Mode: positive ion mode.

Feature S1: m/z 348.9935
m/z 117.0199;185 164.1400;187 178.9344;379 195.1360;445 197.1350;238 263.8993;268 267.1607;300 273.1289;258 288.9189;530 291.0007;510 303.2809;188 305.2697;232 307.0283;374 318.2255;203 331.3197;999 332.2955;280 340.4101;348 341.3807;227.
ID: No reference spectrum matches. Formula: undetermined. Elutes at 5189 s.

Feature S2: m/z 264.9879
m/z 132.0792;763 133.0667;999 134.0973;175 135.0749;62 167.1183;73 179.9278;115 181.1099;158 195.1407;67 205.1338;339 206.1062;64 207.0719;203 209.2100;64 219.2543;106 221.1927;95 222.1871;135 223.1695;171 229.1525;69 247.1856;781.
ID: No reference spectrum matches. Formula: undetermined. Elutes at 5195 s.

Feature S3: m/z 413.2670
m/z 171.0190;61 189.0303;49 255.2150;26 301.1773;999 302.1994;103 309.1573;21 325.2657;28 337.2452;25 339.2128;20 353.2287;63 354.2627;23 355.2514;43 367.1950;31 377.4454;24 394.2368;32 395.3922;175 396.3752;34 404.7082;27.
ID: Ion formula probably C24H38NaO4+. Class: Phenol esters. Elutes at 5230 s.
Annotated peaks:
m/z 301.1773 C17H26NaO3+

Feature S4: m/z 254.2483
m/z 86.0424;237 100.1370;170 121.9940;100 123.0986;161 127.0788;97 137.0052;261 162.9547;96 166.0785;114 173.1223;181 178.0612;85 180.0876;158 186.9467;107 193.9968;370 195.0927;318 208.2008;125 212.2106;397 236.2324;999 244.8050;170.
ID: Ion formula probably C16H32NO+. Some main peaks are unassigned, so the spectrum may be mixed. Elutes at 5242 s.

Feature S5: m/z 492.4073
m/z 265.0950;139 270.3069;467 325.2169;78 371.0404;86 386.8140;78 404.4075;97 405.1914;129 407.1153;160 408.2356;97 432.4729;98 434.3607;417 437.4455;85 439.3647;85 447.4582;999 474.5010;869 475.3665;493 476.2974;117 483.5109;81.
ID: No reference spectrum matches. Formula: undetermined. Elutes at 5262 s.

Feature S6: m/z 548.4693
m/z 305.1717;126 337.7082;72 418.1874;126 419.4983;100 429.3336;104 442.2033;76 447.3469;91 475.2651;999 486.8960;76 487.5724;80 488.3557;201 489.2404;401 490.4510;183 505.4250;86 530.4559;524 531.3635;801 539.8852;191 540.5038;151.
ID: Ion formula probably C34H62NO4+. Some main peaks are unassigned, so the spectrum may be mixed. Elutes at 5305 s.

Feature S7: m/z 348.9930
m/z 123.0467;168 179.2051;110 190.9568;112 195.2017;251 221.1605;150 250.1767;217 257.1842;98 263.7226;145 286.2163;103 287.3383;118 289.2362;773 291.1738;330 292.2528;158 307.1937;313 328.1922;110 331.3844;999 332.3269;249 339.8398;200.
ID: Ion formula probably C8H10KN2O11+. A better scan would help confirm this. Some main peaks are unassigned, so the spectrum may be mixed. Elutes at 5314 s.

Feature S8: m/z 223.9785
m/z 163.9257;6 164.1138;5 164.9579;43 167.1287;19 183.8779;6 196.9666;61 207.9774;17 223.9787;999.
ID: Reads as inorganic or metal-containing ion. Elutes at 5405 s.

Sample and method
Source: Homo sapiens
Acquired on: LTQ Orbitrap Velos
Material: primary lung fibroblasts
Treatment: mock infection (no virus)
Time: 48 h
Method: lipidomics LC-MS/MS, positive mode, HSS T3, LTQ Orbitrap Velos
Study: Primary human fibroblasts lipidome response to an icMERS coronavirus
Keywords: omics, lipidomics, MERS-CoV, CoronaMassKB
